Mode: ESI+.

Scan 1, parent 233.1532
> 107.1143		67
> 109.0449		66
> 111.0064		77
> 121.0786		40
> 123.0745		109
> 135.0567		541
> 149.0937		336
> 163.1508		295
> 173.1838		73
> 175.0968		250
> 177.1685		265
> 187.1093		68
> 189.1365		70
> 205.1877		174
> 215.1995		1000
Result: Ion formula C15H21O2+; adduct and structure open. A better scan would help confirm this. Some main peaks are unassigned, so the spectrum may be mixed. RT = 706 s

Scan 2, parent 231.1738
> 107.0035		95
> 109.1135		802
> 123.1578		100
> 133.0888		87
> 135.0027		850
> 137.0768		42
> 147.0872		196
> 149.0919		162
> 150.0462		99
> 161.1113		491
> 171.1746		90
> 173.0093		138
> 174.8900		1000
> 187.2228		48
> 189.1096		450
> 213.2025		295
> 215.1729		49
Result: Ion formula C16H23O+; adduct and structure open. A better scan would help confirm this. Some main peaks are unassigned, so the spectrum may be mixed. RT = 715 s

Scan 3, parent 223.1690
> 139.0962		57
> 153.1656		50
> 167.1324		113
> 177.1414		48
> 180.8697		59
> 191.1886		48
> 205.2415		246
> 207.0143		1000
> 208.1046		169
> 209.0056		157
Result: Tentative composition C14H23O2+. A better scan would help confirm this. Some main peaks are unassigned, so the spectrum may be mixed. RT = 718 s

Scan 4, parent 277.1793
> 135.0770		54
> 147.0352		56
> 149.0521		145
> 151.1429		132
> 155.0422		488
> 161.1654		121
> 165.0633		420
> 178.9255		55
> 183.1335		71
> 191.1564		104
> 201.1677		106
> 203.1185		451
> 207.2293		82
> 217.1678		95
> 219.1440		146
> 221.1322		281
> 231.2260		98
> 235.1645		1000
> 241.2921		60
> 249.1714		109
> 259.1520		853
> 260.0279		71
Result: Ion formula C17H25O3+; adduct and structure open. A better scan would help confirm this. Some main peaks are unassigned, so the spectrum may be mixed. RT = 720 s

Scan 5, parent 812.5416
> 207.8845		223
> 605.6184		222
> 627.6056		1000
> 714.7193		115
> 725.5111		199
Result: Tentative composition C44H79NO10P+. Class: Glycerophospholipids. A better scan would help confirm this. Estimated probability 0.75. RT = 723 s.
Fragment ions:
- 627.6056 C43H79O2+ loss of CNO8P
- 725.5111 C41H74O8P+ loss of C3H5NO2

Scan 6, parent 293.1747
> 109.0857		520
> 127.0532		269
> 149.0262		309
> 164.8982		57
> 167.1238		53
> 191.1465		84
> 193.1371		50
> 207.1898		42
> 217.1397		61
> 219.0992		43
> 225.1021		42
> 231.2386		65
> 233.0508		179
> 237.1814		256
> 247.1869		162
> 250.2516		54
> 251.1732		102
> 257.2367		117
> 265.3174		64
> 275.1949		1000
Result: Ion formula C17H25O4+; adduct and structure open. A better scan would help confirm this. Some main peaks are unassigned, so the spectrum may be mixed. RT = 724 s

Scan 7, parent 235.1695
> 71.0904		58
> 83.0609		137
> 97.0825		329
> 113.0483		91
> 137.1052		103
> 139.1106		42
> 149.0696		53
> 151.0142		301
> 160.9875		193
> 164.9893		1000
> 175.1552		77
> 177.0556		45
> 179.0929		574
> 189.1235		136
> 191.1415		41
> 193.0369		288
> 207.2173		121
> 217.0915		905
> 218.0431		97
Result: Tentative composition C15H23O2+. A better scan would help confirm this. Some main peaks are unassigned, so the spectrum may be mixed. RT = 727 s

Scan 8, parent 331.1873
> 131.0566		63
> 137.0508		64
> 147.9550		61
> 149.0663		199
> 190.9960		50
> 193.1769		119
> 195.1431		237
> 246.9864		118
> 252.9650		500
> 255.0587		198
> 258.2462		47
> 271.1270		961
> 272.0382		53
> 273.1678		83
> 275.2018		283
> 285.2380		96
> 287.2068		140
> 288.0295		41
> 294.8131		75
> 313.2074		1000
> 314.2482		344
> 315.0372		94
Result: Tentative composition C18H28NaO4+. A better scan would help confirm this. Some main peaks are unassigned, so the spectrum may be mixed. RT = 737 s

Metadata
Sample origin: Homo sapiens
Acquired on: LTQ Orbitrap Velos
Preparation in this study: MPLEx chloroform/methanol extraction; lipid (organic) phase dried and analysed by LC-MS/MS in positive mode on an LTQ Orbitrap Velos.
Run details: treatment: mock infection; method: lipidomics, positive mode; time: 0 hours; material: Calu-3 2B4 cells
Title: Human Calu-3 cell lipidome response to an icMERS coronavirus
